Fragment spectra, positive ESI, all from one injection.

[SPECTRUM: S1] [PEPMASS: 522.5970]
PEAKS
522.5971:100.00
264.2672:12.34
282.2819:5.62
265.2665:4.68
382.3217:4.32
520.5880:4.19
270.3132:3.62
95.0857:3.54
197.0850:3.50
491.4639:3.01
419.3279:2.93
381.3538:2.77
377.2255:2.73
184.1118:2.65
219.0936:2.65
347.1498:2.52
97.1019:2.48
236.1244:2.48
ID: Tentative composition C36H76N+. Observed at 9.3 min.

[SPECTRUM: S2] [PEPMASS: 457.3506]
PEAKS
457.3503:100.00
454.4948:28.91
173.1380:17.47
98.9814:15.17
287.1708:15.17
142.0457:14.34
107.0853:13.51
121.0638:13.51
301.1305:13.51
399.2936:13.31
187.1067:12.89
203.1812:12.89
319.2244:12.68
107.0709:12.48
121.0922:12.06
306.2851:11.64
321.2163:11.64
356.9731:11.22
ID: By mass alone: 107.0853 C8H11+. No confident formula. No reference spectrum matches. Observed at 8.7 min.

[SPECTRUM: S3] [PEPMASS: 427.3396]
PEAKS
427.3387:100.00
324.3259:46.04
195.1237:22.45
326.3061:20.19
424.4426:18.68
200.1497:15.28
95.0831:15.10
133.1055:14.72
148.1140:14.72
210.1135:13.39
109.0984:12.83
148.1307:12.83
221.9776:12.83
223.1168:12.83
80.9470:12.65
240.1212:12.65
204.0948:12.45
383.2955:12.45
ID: No confident formula. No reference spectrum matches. Observed at 9.1 min.

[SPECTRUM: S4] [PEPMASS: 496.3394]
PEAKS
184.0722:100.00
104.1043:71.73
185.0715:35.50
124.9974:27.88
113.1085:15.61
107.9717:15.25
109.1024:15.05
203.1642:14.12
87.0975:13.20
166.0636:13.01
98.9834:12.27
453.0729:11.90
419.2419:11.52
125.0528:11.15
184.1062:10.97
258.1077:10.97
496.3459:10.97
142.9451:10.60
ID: Ion formula C24H51NO7P+; adduct and structure open. Observed at 6.8 min.

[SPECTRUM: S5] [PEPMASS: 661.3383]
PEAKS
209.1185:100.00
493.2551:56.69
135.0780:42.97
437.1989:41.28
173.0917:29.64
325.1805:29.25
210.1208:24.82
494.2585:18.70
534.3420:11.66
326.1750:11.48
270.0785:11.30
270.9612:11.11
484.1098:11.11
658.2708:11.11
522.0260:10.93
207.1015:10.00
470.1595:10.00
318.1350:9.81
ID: Tentative composition C39H49O9+. A better scan would help confirm this. Observed at 6.2 min.

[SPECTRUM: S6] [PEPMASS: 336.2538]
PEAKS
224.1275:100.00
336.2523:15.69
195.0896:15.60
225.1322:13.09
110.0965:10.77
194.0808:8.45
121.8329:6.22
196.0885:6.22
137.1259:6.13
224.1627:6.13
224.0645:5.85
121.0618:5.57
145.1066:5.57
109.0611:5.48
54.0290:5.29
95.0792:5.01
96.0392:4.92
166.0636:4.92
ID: C20H34NO3+; most likely C20H33NO3 as [M+H]+. No structure assigned. Confidence 0.72. Observed at 8.5 min.
Assigned peaks: 336.2523 precursor; 224.1627 C13H22NO2+; 224.1275 C12H18NO3+; 195.0896 C10H13NO3+•; 194.0808 C10H12NO3+; 110.0965 C7H12N+

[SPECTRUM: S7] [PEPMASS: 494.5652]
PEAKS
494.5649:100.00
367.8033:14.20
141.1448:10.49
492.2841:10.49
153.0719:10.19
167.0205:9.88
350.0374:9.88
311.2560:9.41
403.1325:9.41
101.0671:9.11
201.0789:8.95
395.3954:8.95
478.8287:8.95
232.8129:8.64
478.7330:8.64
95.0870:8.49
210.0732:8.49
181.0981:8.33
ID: Tentative composition C34H72N+. A better scan would help confirm this. Observed at 9.0 min.

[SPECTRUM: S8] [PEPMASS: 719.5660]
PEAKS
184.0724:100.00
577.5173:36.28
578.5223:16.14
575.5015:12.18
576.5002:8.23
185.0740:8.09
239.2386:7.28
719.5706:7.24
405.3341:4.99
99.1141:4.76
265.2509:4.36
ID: Tentative composition C39H80N2O7P+. The call may need more than this one scan. Confidence 0.50. Observed at 9.6 min.
Assigned peaks: 719.5706 precursor; 576.5002 C36H66NO4+; 265.2509 C18H33O+; 184.0724 C5H15NO4P+

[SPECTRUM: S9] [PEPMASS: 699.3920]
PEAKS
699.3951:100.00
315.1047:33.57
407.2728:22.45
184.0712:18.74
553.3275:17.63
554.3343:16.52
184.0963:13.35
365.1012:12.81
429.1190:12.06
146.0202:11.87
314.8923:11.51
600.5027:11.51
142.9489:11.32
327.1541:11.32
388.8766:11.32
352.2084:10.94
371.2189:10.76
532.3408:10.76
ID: Formula candidates: C41H52FN4O5+, score 0.40. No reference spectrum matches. Observed at 7.4 min.

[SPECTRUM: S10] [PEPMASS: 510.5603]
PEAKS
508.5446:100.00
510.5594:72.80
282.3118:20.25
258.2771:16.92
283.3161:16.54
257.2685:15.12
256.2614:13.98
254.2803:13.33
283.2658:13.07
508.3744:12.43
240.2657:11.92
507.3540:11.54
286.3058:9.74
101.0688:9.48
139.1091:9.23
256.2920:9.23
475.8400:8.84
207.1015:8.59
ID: Tentative composition C34H72NO+. Observed at 9.9 min.

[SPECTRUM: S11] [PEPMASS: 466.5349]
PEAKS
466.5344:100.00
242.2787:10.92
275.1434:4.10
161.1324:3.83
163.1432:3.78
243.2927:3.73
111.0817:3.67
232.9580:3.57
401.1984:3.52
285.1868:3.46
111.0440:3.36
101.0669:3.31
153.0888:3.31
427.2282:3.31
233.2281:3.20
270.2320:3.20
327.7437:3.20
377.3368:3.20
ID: Tentative composition C32H68N+. A better scan would help confirm this. Observed at 9.8 min.

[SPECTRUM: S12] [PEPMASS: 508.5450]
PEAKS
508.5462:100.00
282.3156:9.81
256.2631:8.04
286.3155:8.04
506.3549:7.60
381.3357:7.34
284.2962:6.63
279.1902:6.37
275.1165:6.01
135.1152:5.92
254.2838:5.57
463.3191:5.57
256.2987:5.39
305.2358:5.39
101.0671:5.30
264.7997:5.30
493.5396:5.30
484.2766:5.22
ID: Tentative composition C34H70NO+. Observed at 9.5 min.

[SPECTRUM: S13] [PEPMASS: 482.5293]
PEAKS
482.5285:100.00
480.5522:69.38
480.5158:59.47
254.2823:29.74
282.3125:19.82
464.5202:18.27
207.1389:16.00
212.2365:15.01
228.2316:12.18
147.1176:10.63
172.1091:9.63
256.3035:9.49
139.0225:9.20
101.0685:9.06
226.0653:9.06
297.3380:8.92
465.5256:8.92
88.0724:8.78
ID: Ion formula C32H68NO+; adduct and structure open. A better scan would help confirm this. Observed at 10.0 min.

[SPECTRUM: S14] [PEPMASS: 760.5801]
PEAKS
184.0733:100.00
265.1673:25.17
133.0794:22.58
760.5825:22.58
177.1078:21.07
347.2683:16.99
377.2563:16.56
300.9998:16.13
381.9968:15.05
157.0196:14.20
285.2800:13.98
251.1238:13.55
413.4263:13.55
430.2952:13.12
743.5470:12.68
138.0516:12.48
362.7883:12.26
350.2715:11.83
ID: Likely the lipid PC 34:1 (C42H82NO8P, [M+H]+). A better scan would help confirm this. Confidence 0.83. Observed at 8.4 min.
Assigned peaks: 760.5825 precursor; 430.2952 C19H45NO7P+; 377.2563 C22H35NO4+•; 347.2683 C19H40O3P+; 285.2800 C18H37O2+; 265.1673 C15H23NO3+•; 184.0733 C5H15NO4P+

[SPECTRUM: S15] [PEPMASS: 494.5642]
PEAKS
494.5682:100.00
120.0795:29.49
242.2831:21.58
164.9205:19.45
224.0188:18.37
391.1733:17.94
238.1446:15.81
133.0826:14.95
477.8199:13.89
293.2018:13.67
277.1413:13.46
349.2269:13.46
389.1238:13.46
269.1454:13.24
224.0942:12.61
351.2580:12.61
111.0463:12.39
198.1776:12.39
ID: Tentative composition C34H72N+. A better scan would help confirm this. Much of the strong signal is not assigned to this ion. Observed at 8.5 min.

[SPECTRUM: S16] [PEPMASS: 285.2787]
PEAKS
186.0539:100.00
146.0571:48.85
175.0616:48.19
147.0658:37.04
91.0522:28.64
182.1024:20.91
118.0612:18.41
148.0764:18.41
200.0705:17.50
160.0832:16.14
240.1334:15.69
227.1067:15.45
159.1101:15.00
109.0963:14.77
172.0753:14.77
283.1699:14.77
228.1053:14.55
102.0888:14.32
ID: Tentative composition C18H37O2+. Much of the strong signal is not assigned to this ion. Observed at 9.8 min.

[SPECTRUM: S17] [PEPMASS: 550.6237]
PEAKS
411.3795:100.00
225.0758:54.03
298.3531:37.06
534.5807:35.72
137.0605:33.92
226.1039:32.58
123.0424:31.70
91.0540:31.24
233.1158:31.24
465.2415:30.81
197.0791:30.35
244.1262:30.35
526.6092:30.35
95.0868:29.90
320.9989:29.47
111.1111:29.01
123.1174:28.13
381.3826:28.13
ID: By mass alone: 123.1174 C9H15+, 91.0540 C7H7+. Possible markers: 91.0540 (benzyl or tropylium). No confident formula. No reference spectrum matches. Observed at 9.6 min.

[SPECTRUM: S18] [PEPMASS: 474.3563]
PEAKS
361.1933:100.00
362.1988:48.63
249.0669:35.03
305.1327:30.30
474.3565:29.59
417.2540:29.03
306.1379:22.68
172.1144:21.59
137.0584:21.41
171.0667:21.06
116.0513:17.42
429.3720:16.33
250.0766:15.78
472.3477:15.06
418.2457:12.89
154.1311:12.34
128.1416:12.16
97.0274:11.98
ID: Tentative composition C29H48NO4+. A better scan would help confirm this. Much of the strong signal is not assigned to this ion. Observed at 10.0 min.

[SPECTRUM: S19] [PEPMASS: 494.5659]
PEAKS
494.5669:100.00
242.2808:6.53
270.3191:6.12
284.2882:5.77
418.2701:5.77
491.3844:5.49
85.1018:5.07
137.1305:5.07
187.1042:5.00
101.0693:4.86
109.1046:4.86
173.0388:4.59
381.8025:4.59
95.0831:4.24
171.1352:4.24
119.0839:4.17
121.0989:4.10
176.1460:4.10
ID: Tentative composition C34H72N+. A better scan would help confirm this. Observed at 10.0 min.

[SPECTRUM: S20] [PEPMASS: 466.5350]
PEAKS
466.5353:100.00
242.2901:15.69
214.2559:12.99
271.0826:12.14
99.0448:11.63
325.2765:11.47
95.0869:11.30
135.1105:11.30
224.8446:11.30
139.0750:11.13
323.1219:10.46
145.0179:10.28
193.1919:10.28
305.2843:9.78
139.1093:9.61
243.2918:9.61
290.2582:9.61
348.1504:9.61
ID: Tentative composition C32H68N+. Much of the strong signal is not assigned to this ion. Observed at 8.7 min.

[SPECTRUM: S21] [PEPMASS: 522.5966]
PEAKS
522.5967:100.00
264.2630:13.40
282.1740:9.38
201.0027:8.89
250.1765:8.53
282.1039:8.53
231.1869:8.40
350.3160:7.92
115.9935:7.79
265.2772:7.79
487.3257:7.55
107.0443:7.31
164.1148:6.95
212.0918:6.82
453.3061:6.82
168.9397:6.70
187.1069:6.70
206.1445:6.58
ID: Tentative composition C36H76N+. Observed at 8.8 min.

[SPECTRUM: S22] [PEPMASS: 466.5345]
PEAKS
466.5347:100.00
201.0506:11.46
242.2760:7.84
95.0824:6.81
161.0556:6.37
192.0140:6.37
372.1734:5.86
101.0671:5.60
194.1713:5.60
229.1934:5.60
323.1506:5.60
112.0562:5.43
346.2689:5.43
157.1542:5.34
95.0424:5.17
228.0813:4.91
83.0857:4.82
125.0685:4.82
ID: Tentative composition C32H68N+. A better scan would help confirm this. Observed at 9.2 min.

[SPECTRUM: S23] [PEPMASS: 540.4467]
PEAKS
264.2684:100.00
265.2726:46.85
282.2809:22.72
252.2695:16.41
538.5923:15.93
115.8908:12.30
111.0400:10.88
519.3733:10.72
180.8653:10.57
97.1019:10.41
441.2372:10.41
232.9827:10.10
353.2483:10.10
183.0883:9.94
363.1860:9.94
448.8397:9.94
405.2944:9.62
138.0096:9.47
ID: By mass alone: 97.1019 C7H13+. No confident formula. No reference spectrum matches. Observed at 8.6 min.

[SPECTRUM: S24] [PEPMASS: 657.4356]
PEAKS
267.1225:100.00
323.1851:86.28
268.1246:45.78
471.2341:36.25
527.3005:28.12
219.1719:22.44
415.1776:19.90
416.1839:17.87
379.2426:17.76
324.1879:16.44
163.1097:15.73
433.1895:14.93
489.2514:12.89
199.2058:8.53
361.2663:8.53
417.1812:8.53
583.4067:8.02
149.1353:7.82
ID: C39H61O8+; most likely C39H60O8 as [M+H]+. No structure assigned. Confidence 0.75. Observed at 8.7 min.
Assigned peaks: 527.3005 C31H43O7+; 489.2514 C27H37O8+; 471.2341 C27H35O7+; 416.1839 C23H28O7+•; 415.1776 C23H27O7+; 323.1851 C18H27O5+; 267.1225 C14H19O5+; 199.2058 C13H27O+
Structure candidates for C39H60O8 [M+H]+, most likely first: 0.38 CC(C)(C)c1cc(CCC(=O)OCC(CO)(CO)COC(=O)CCc2cc(C(C)(C)C)c(O)c(C(C)(C)C)c2)cc(C(C)(C)C)c1O; 0.15 CC(C)(C)c1cc(CCC(=O)OCC(C)(COC(=O)CCc2cc(C(C)(C)C)c(O)c(C(C)(C)C)c2)C(O)O)cc(C(C)(C)C)c1O; 0.03 CC(C)(C)c1cc(CCC(=O)OCOCCCOCOC(=O)CCc2cc(C(C)(C)C)c(O)c(C(C)(C)C)c2)cc(C(C)(C)C)c1O; 0.44 something else

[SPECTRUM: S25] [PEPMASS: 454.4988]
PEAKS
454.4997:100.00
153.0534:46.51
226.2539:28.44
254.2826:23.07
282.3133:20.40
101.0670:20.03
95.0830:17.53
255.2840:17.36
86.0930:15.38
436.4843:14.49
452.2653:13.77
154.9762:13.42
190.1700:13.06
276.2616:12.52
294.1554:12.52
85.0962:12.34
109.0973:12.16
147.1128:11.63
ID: Tentative composition C30H64NO+. Much of the strong signal is not assigned to this ion. Observed at 9.9 min.

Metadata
Species: Pseudomonas aeruginosa
Mass spectrometer: maXis
Sample: strain: PAO1; treatment: bicarbonate
Dataset: Bicarbonate and Pseudomonas 3D
